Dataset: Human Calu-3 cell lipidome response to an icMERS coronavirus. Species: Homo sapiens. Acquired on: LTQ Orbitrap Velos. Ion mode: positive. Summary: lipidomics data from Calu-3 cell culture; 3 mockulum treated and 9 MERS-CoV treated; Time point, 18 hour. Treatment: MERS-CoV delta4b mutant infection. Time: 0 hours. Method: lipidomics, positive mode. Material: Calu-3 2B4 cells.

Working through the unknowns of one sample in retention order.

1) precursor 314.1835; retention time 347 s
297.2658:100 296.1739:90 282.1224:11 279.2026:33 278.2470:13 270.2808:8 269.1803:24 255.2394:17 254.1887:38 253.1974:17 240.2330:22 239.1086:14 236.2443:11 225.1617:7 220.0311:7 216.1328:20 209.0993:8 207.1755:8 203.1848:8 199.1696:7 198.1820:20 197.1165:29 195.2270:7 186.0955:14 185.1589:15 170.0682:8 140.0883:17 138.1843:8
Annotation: Tentative composition C16H25N3NaO2+. This ion alone may not settle the call. Much of the strong signal is not assigned to this ion.

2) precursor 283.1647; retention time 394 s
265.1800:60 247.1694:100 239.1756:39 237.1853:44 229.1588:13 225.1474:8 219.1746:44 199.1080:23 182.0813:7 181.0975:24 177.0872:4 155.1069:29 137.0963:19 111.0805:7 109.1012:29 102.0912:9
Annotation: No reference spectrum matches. No formula scored well. Losses from the precursor: CO2 to 239.1756. Low-mass fragments fit 155.1069 C9H15O2+, 137.0963 C9H13O+, 111.0805 C7H11O+, 109.1012 C8H13+.

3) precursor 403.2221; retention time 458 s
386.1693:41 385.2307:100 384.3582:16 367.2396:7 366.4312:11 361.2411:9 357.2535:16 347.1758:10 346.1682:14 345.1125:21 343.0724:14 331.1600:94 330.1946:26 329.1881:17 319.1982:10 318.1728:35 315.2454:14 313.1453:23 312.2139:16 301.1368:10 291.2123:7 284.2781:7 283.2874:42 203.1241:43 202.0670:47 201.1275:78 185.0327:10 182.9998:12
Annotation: Tentative composition C22H31N2O5+. This scan alone may not settle the call. Much of the strong signal is not assigned to this ion.

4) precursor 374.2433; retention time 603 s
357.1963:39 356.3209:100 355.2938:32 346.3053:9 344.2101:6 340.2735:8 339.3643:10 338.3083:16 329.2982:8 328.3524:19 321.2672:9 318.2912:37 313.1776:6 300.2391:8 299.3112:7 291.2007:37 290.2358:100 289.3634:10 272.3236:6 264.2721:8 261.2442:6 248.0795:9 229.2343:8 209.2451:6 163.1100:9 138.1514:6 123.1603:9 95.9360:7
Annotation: Tentative composition C21H32N3O3+. This ion alone may not settle the call.

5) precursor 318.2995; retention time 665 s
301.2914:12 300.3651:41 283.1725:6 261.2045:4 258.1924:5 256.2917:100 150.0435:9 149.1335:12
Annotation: Tentative composition C18H40NO3+. Much of the strong signal is not assigned to this ion.

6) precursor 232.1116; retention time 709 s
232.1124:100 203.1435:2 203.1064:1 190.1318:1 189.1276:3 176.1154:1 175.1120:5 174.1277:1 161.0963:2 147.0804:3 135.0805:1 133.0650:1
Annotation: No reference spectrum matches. No formula scored well.

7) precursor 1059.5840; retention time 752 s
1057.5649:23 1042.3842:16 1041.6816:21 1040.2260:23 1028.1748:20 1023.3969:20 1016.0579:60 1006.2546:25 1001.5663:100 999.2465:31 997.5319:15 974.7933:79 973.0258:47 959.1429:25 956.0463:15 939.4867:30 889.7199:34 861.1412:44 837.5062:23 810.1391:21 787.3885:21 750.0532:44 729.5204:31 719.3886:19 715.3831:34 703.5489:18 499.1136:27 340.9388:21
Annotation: Tentative composition C52H87N2O20+. This ion alone may not settle the call. Much of the strong signal is not assigned to this ion.

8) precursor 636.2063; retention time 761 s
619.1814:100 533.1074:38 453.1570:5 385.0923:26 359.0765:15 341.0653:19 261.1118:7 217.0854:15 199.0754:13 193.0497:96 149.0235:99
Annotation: C33H34NO12+; most likely C33H30O12 as [M+NH4]+. No structure assigned.
Peak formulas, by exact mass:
  619.1814 = C33H31O12+ (NH3 lost)
  533.1074 = C28H21O11+
  385.0923 = C20H17O8+
  359.0765 = C18H15O8+
  341.0653 = C18H13O7+
  261.1118 = C15H17O4+
  217.0854 = C13H13O3+
  199.0754 = C13H11O2+
  193.0497 = C10H9O4+
  149.0235 = C8H5O3+

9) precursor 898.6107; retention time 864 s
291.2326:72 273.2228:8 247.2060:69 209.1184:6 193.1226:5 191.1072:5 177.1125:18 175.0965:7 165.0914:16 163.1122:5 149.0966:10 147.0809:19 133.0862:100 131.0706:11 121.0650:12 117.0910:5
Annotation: Tentatively CCCCCCCCCc1ccc(OCCOCCOCCOCCOCCOCCOCCOCCOCCOCCOCCOCCOCCOCCOCCO)cc1 or a related isomer (C45H84O16, [M+NH4]+).
Ranked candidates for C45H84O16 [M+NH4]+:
  CCCCCCCCCc1ccc(OCCOCCOCCOCCOCCOCCOCCOCCOCCOCCOCCOCCOCCOCCOCCO)cc1, p=0.25
  CCCCCC(C)(CC)c1ccc(OCCOCCOCCOCCOCCOCCOCCOCCOCCOCCOCCOCCOCCOCCOCCO)cc1, p=0.04
  not listed, p=0.71
Peak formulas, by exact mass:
  291.2326 = C19H31O2+
  273.2228 = C19H29O+
  247.2060 = C17H27O+
  209.1184 = C12H17O3+
  193.1226 = C12H17O2+
  191.1072 = C12H15O2+
  177.1125 = C8H17O4+
  175.0965 = C8H15O4+
  165.0914 = C10H13O2+
  163.1122 = C11H15O+
  149.0966 = C10H13O+
  147.0809 = C10H11O+
  133.0862 = C6H13O3+
  131.0706 = C6H11O3+
  121.0650 = C8H9O+
  117.0910 = C6H13O2+

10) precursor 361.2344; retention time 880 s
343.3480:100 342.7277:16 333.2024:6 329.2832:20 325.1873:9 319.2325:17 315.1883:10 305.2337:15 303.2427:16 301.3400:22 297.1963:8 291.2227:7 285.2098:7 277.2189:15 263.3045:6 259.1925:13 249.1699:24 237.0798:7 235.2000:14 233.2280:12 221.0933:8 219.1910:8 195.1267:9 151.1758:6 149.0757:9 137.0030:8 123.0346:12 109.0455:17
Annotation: The ion is C20H34NaO4+. This ion alone may not settle the call.

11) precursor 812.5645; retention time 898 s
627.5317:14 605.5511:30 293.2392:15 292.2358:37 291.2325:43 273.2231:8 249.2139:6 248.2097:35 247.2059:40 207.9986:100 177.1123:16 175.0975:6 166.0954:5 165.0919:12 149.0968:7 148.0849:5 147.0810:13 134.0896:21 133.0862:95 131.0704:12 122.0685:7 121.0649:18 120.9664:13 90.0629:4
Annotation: Tentative composition C41H80NO14+. What was isolated is the M+2 isotope of that ion.

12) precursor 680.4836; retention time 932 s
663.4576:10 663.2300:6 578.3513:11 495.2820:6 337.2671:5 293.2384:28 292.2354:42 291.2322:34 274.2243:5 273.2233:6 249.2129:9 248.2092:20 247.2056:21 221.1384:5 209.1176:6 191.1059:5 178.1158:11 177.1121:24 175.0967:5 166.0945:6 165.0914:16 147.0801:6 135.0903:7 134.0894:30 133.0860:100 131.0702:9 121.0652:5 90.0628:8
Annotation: Tentative composition C35H68NO11+. What was isolated is the M+2 isotope of that ion.

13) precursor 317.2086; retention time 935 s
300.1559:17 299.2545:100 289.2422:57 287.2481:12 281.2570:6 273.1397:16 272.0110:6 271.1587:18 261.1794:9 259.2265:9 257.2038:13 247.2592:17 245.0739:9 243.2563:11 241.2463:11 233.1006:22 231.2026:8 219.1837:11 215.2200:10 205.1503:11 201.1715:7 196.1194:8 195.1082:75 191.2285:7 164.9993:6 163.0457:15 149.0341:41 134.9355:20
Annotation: Tentative composition C18H30NaO3+. This ion alone may not settle the call. Much of the strong signal is not assigned to this ion.

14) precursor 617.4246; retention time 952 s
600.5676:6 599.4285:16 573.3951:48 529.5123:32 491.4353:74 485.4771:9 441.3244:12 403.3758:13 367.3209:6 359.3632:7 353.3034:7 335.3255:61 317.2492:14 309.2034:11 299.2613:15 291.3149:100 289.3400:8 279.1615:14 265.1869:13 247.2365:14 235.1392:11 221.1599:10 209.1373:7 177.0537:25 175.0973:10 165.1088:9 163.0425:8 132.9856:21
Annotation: The ion is C33H61O10+. This scan alone may not settle the call. Much of the strong signal is not assigned to this ion.

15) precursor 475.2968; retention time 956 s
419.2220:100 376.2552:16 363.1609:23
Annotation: Tentative composition C28H44O4P+. This scan alone may not settle the call. Much of the strong signal is not assigned to this ion.

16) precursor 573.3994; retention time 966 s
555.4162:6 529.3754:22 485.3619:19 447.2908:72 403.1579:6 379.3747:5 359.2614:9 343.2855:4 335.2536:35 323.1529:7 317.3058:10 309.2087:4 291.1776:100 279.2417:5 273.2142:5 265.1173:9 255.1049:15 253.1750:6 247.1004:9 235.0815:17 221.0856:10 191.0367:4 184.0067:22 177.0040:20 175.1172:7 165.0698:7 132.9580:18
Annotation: Tentative composition C31H57O9+. This scan alone may not settle the call.

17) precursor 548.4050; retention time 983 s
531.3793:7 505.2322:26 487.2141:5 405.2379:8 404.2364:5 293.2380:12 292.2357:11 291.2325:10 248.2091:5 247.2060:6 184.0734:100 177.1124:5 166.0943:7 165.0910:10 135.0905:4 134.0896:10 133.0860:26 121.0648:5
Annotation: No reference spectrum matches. No formula scored well. Low-mass fragments fit 133.0860 C6H13O3+, 121.0648 C8H9O+. Often a marker: 133.0860 (polyethylene glycol unit); isomers are possible.

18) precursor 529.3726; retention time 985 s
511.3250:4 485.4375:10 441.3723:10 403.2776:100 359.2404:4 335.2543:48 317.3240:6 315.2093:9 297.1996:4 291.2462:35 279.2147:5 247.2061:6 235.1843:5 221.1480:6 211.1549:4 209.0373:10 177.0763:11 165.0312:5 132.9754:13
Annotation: The ion is C29H53O8+. This scan alone may not settle the call. Much of the strong signal is not assigned to this ion.

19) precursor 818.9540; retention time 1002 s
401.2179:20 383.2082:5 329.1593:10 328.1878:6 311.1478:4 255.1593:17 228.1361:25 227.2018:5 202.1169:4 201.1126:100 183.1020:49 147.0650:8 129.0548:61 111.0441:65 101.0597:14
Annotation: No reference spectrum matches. No formula scored well. Low-mass fragments fit 129.0548 C6H9O3+, 111.0441 C6H7O2+, 101.0597 C5H9O2+.
